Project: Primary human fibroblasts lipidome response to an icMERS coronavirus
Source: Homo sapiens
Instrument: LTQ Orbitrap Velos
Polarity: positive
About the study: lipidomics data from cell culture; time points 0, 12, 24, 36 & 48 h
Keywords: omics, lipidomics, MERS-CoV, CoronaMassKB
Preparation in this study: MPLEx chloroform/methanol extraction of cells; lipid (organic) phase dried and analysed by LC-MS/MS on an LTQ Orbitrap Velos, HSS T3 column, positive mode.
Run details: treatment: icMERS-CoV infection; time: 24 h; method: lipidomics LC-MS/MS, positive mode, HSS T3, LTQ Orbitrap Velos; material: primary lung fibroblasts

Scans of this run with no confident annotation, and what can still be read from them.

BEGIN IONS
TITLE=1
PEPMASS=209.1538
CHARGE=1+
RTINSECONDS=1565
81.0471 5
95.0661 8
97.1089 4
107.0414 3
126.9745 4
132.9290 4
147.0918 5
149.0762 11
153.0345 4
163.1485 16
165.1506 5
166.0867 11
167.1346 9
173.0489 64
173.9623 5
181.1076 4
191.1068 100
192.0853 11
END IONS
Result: Best ion formula, uncertain: C13H21O2+. Some main peaks are unassigned, so the spectrum may be mixed.

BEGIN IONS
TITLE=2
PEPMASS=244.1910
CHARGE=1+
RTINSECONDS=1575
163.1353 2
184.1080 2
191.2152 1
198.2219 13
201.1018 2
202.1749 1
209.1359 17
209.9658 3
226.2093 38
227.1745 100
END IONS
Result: Best ion formula, uncertain: C13H26NO3+. Some main peaks are unassigned, so the spectrum may be mixed.

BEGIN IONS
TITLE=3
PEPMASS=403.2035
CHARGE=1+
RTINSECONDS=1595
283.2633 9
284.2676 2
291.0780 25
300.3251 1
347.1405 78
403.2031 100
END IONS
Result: Best ion formula, uncertain: C23H32O4P+. Confidence 0.60.
Chance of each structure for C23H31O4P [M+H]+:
  Cc1cc2c(c(C(C)(C)C)c1)OP(=O)(O)Oc1c(cc(C)cc1C(C)(C)C)C2: 16%
  not listed: 84%
Peak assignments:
  403.2031 = precursor
  347.1405 = C19H24O4P+ (C4H8 lost)
  291.0780 = C15H16O4P+

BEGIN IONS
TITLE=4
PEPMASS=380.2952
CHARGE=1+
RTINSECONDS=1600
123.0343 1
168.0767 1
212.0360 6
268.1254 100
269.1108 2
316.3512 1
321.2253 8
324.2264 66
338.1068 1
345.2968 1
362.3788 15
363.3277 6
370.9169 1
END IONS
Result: Ion formula C26H38NO+; adduct and structure open. A better scan would help confirm this. Some main peaks are unassigned, so the spectrum may be mixed.

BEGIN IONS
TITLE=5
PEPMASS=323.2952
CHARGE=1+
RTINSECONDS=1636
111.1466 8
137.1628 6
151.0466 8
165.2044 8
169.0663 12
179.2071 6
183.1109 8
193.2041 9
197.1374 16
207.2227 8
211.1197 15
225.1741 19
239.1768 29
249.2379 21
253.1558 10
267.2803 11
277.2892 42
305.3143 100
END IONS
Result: Ion formula C21H39O2+; adduct and structure open. A better scan would help confirm this. Some main peaks are unassigned, so the spectrum may be mixed.

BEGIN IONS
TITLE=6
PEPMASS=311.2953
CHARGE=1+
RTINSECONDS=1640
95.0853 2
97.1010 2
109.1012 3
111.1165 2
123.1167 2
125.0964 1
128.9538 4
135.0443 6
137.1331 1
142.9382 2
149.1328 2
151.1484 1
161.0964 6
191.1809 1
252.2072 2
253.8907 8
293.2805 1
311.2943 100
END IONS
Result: C20H39O2+; most likely C20H38O2 as [M+H]+. No structure assigned.

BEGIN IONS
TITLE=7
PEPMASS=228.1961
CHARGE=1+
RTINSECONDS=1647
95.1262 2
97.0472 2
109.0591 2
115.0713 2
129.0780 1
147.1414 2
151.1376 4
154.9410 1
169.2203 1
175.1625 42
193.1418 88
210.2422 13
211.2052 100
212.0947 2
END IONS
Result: Ion formula C13H26NO2+; adduct and structure open. Some main peaks are unassigned, so the spectrum may be mixed.

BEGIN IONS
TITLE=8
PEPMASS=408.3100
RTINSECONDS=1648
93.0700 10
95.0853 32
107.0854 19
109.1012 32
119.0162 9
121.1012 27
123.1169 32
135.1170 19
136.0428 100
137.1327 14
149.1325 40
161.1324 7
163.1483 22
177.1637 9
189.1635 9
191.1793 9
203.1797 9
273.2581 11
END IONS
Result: By mass alone: 163.1483 C12H19+, 161.1324 C12H17+, 149.1325 C11H17+, 137.1327 C10H17+, 135.1170 C10H15+, 123.1169 C9H15+, 121.1012 C9H13+, 109.1012 C8H13+, 107.0854 C8H11+, 95.0853 C7H11+, 93.0700 C7H9+. No confident formula. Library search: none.
